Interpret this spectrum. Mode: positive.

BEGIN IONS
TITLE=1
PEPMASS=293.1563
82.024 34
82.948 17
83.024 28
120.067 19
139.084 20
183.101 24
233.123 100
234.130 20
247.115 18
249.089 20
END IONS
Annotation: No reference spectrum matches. Formula: undetermined. Mass differences fit C2H6O to 247.115. Fragments with one fitting formula: 83.024 C3H3N2O+. Observed at 2.5 min.

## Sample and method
Organism: Staphylococcus aureus
Instrument: maXis
Sample metadata: extract: ethyl acetate/methanol 50/50, SPE Oasis HLB; material: bacterial isolate extract; clinical group: atopic dermatitis
Dataset: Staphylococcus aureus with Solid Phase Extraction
Tags: metabolomics, LC-MS
